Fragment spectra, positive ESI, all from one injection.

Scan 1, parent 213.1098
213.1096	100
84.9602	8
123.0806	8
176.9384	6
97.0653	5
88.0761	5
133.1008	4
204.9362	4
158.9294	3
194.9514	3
Low-mass fragments fit 88.0761 C4H10NO+. No formula scored well. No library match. tR 1.6 min.

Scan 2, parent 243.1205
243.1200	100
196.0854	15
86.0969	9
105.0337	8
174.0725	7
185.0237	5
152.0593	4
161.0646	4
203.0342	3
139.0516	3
Low-mass fragments fit 86.0969 C5H12N+. Commonly read as 86.0969 (leucine or isoleucine immonium), though other structures fit. No formula scored well. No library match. tR 1.6 min.

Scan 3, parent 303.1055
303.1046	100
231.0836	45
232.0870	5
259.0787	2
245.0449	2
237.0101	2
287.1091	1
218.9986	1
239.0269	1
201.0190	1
Ranked ion formulas (unconfirmed): C11H20NaO8+ (score 0.16, explains 59%). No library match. tR 1.6 min.

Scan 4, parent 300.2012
89.0602	100	C4H9O2+
133.0859	64
237.0101	59
283.1747	51	C12H27O7+ loss of NH3
218.9995	28
177.1120	21
81.0704	19	C6H9+
87.0445	10	C4H7O2+
284.1776	10
223.0632	6
[M+NH4]+ of C12H26O7, probably Hexaethylene glycol, OCCOCCOCCOCCOCCOCCO. Likely class: Organooxygen compounds. (p = 0.89). tR 1.6 min.
Chance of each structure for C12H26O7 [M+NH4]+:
89% Hexaethylene glycol, OCCOCCOCCOCCOCCOCCO
11% other

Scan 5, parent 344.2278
89.0602	100	C4H9O2+
133.0859	67
327.2008	36	C14H31O8+ loss of NH3
177.1119	17
87.0445	9	C4H7O2+
328.2043	7
90.0634	5
134.0893	5
103.0393	5	C4H7O3+
239.1487	3
[M+NH4]+ of C14H30O8, probably heptaethylene glycol, OCCOCCOCCOCCOCCOCCOCCO. (p = 0.82). tR 1.7 min.
Chance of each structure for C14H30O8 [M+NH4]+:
82% heptaethylene glycol, OCCOCCOCCOCCOCCOCCOCCO
18% other

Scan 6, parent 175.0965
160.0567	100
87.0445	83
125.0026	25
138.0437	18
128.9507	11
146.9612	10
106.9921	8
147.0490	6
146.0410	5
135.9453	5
Ion C8H15O4+, likely [M+H]+ of C8H14O4; structure open. Some main peaks are unassigned, so the spectrum may be mixed. tR 1.7 min.

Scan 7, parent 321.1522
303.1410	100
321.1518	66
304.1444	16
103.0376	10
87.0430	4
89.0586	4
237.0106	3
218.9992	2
Mass differences fit H2O to 303.1410. Ranked ion formulas (unconfirmed): C18H25O3S+ (score 0.20, explains 32%). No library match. tR 1.7 min.

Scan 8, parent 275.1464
275.1460	100	precursor
245.0992	17	C9H18NaO6+ loss of C2H6
249.1004	4
214.1464	2
191.0613	2
79.0554	2	C6H7+
133.0187	1
87.0449	1	C4H7O2+
245.0763	1
81.0708	1	C6H9+
[M+Na]+ of C11H24O6, probably 2,5,8,11,14-Pentaoxahexadecan-16-ol, COCCOCCOCCOCCOCCO. This ion alone may not settle the call. (p = 0.78). tR 1.7 min.

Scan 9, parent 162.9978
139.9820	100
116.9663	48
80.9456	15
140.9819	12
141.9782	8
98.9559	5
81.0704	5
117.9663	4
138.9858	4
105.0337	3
Likely inorganic or metal-containing ion. (p = 0.80). tR 1.7 min.

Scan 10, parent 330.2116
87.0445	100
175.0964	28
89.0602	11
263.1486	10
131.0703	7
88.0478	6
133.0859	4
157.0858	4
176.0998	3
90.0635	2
Low-mass fragments fit 89.0602 C4H9O2+, 87.0445 C4H7O2+. No formula scored well. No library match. tR 1.7 min.

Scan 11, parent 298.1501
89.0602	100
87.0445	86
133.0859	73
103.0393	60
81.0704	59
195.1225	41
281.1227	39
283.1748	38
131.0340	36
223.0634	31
Ranked ion formulas (unconfirmed): C11H24NO8+ (score 0.81, explains 77%). Assuming C11H24NO8+: main product ions: 281.1227 C11H21O8+, 195.1225 C8H19O5+, 131.0340 C5H7O4+, 103.0393 C4H7O3+, 89.0602 C4H9O2+, 87.0445 C4H7O2+, 81.0704 C6H9+. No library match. tR 1.7 min.

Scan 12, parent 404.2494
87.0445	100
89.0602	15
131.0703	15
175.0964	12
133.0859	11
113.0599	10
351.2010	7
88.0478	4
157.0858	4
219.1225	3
Low-mass fragments fit 89.0602 C4H9O2+, 87.0445 C4H7O2+. Commonly read as 89.0602 (polyethylene glycol unit), though other structures fit. No formula scored well. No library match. tR 1.8 min.

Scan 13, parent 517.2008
437.2352	100	C18H38NaO10+ loss of HPO3
517.2015	75	precursor
438.2385	24
499.1906	21	C18H37NaO12P+ loss of H2O
419.2243	10	C18H36NaO9+ loss of H3PO4
500.1945	5
375.1989	3
439.2409	3
331.1728	2
411.1392	2
Ion C18H39NaO13P+, likely [M+Na]+ of C18H39O13P; structure open. Likely class: Organic phosphoric acids and derivatives. (p = 0.89). tR 1.8 min.
Chance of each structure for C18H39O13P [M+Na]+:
16% O=P(O)(O)OCCOCCOCCOCCOCCOCCOCCOCCOCCO (in silico)
84% other

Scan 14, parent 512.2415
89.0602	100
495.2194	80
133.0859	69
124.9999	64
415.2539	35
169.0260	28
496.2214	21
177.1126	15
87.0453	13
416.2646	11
Low-mass fragments fit 89.0602 C4H9O2+. Commonly read as 89.0602 (polyethylene glycol unit), though other structures fit. No formula scored well. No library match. tR 1.8 min.

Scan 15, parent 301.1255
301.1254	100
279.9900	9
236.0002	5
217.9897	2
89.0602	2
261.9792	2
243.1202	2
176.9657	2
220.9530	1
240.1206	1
Tentative composition C12H22NaO7+. This ion alone may not settle the call. tR 1.9 min.

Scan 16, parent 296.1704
103.0393	100	C4H7O3+
89.0602	56	C4H9O2+
87.0446	39	C4H7O2+
131.0703	30	C6H11O3+
279.1434	26	C12H23O7+ loss of NH3
133.0859	26
296.1703	17	precursor
177.1120	16
175.0964	15	C8H15O4+
191.0912	14	C8H15O5+
[M+NH4]+ of C12H22O7; best candidate, uncertain: 1,4,7,10,13,16-hexaoxacyclooctadecan-2-one, O=C1COCCOCCOCCOCCOCCO1. (p = 0.65). tR 1.9 min.
Chance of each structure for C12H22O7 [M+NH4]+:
65% 1,4,7,10,13,16-hexaoxacyclooctadecan-2-one, O=C1COCCOCCOCCOCCOCCO1
35% other

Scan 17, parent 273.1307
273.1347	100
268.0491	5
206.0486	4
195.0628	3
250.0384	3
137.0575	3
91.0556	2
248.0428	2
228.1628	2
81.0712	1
No formula scored well. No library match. tR 1.9 min.

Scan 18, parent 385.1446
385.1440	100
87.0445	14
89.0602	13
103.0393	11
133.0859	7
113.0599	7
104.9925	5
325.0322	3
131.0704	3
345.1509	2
Low-mass fragments fit 103.0393 C4H7O3+, 89.0602 C4H9O2+, 87.0445 C4H7O2+. Commonly read as 89.0602 (polyethylene glycol unit), though other structures fit. Ranked ion formulas (unconfirmed): C13H25N2O11+ (score 0.25, explains 77%). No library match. tR 1.9 min.

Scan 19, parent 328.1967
89.0602	100	C4H9O2+
133.0859	63
283.1747	53	C12H27O7+ loss of CH3NO
177.1120	20
311.1695	10	C13H27O8+ loss of NH3
284.1780	10
134.0892	5
90.0634	5
205.1068	5
195.1225	4	C8H19O5+
[M+NH4]+ of C13H26O8, probably O=COCCOCCOCCOCCOCCOCCO. (p = 0.74). tR 1.9 min.
Chance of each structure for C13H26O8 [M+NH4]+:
74% O=COCCOCCOCCOCCOCCOCCO
26% other

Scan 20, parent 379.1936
347.1673	100	C21H20FN4+ loss of CH4O
379.1935	94	precursor
348.1706	20
349.1763	3
81.0705	3
361.1464	3
103.0394	2
Tentative composition C22H24FN4O+. (p = 0.56). tR 1.9 min.

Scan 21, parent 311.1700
89.0602	100	C4H9O2+
133.0859	50
283.1748	11	C12H27O7+ loss of CO
177.1120	11
90.0635	5
134.0892	4
87.0445	3
107.0706	3
195.1224	3
239.1488	3
[M+H]+ of C13H26O8, probably O=COCCOCCOCCOCCOCCOCCO. (p = 0.70). tR 1.9 min.
Chance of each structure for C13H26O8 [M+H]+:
70% O=COCCOCCOCCOCCOCCOCCO
30% other

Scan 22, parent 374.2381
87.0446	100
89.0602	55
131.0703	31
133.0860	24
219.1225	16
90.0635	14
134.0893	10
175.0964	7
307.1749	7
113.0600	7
Low-mass fragments fit 89.0602 C4H9O2+, 87.0446 C4H7O2+. Commonly read as 89.0602 (polyethylene glycol unit), though other structures fit. Ranked ion formulas (unconfirmed): C19H36NO4S+ (score 0.09, explains 63%). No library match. tR 1.9 min.

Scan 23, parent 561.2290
561.2278	100	precursor
481.2614	88	C20H42NaO11+ loss of HPO3
543.2169	25	C20H41NaO13P+ loss of H2O
482.2646	24
463.2507	12	C20H40NaO10+ loss of H3PO4
544.2208	7
419.2245	4	C18H36NaO9+
464.2542	3
483.2667	3
375.1989	3
Ion C20H43NaO14P+, likely [M+Na]+ of C20H43O14P; structure open. (p = 0.81). tR 1.9 min.
Chance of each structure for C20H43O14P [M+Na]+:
16% O=P(O)(O)OCCOCCOCCOCCOCCOCCOCCOCCOCCOCCO (in silico)
84% other

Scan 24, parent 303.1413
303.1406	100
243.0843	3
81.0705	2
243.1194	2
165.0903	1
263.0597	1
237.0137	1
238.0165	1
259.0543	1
Mass differences fit C2H4O2 to 243.1194. Low-mass fragments fit 81.0705 C6H9+. Ranked ion formulas (unconfirmed): C18H23O2S+ (score 0.42, explains 60%); C12H24NaO7+ (score 0.17, explains 60%). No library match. tR 1.9 min.

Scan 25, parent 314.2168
103.0757	100	C5H11O2+
89.0602	73	C4H9O2+
297.1903	55	C13H29O7+ loss of NH3
133.0859	47
147.1015	31	C7H15O3+
149.0595	16	C9H9O2+
177.1120	12
298.1936	9
104.0790	7
87.0447	5	C4H7O2+
[M+NH4]+ of C13H28O7, probably hexaethylene glycol monomethyl ether, COCCOCCOCCOCCOCCOCCO. (p = 0.80). tR 2.0 min.
Chance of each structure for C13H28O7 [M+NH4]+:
80% hexaethylene glycol monomethyl ether, COCCOCCOCCOCCOCCOCCO
20% other

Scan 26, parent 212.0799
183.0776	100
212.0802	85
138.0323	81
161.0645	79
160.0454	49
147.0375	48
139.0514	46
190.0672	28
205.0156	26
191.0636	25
No formula scored well. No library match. tR 2.0 min.

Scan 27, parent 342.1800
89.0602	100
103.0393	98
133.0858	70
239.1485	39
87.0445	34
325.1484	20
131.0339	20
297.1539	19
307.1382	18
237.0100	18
Low-mass fragments fit 103.0393 C4H7O3+, 89.0602 C4H9O2+, 87.0445 C4H7O2+. Commonly read as 89.0602 (polyethylene glycol unit), though other structures fit. No formula scored well. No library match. tR 2.0 min.

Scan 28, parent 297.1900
87.0445	100	C4H7O2+
89.0602	22	C4H9O2+
103.0757	21	C5H11O2+
103.0393	13	C4H7O3+
133.0859	11
281.1595	4	C12H25O7+ loss of CH4
147.1015	3
88.0479	3
131.0701	2
221.1052	2
[M+H]+ of C13H28O7; best candidate, uncertain: hexaethylene glycol monomethyl ether, COCCOCCOCCOCCOCCOCCO. (p = 0.55). tR 2.0 min.
Chance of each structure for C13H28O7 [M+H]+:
55% hexaethylene glycol monomethyl ether, COCCOCCOCCOCCOCCOCCO
45% other

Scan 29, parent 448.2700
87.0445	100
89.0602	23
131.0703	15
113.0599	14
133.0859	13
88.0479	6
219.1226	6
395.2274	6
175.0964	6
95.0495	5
Ranked ion formulas (unconfirmed): C25H38NO6+ (score 0.57, explains 84%). Assuming C25H38NO6+: assigned ions: 219.1226 C10H19O5+, 175.0964 C8H15O4+, 131.0703 C6H11O3+, 113.0599 C6H9O2+, 95.0495 C6H7O+, 87.0445 C4H7O2+. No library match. tR 2.0 min.

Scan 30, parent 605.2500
605.2544	100	precursor
525.2875	96	C22H46NaO12+ loss of HPO3
526.2910	29
587.2437	26	C22H45NaO14P+ loss of H2O
507.2769	14	C22H44NaO11+ loss of H3PO4
588.2471	8
463.2502	4	C20H40NaO10+
508.2809	4
419.2267	4
527.2969	3
Ion C22H47NaO15P+, likely [M+Na]+ of C22H47O15P; structure open. (p = 0.78). tR 2.0 min.
Chance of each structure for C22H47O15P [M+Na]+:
15% O=P(O)(O)OCCOCCOCCOCCOCCOCCOCCOCCOCCOCCOCCO (in silico)
85% other

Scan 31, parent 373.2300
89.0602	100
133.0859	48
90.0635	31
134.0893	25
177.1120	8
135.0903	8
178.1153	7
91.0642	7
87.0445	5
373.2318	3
Low-mass fragments fit 89.0602 C4H9O2+, 87.0445 C4H7O2+. Commonly read as 89.0602 (polyethylene glycol unit), though other structures fit. No formula scored well. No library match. tR 2.0 min.

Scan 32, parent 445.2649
89.0602	100	C4H9O2+
133.0859	67
87.0446	27	C4H7O2+
129.0546	22	C6H9O3+
103.0393	19	C4H7O3+
177.1121	18
243.1046	15
101.0602	12	C5H9O2+
161.1326	12	C12H17+
173.0806	8	C8H13O4+
Tentative composition C19H41O11+. (p = 0.54). tR 2.0 min.

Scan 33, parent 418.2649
87.0446	100	C4H7O2+
89.0602	25	C4H9O2+
133.0859	17
131.0703	16	C6H11O3+
113.0599	11	C6H9O2+
175.0963	11	C8H15O4+
351.2011	6	C16H31O8+ loss of CH9NO2
88.0478	5
177.1120	4
157.0858	3
Tentatively COC(O)COCCOCCOCCOCCOCCOCCOCCO or a related isomer (C17H36O10, [M+NH4]+). (p = 0.51). tR 2.0 min.
Chance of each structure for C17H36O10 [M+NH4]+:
17% COC(O)COCCOCCOCCOCCOCCOCCOCCO
83% other

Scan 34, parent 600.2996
124.9999	100	C2H6O4P+
583.2720	84	C22H48O15P+ loss of NH3
89.0602	78	C4H9O2+
133.0859	43
169.0259	40	C4H10O5P+
584.2754	25
87.0446	11	C4H7O2+
177.1120	10
213.0520	10	C6H14O6P+
257.0784	10	C8H18O7P+
Ion C22H51NO15P+, likely [M+NH4]+ of C22H47O15P; structure open. (p = 0.82). tR 2.0 min.
Chance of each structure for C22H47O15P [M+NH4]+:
20% O=P(O)(O)OCCOCCOCCOCCOCCOCCOCCOCCOCCOCCOCCO (in silico)
80% other

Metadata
Organism or sample type: Homo sapiens
MS platform: Q Exactive
Preparation in this study: Dry skin swabs extracted and analysed by LC-MS on a Q Exactive; injection and extraction blanks included.
Time: 4 days since placement
Material: skin swab, left hip (dry swab)
Clinical group: pre rupture
Data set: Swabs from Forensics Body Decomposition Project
Keywords: Corpse, Swab, Decomposition
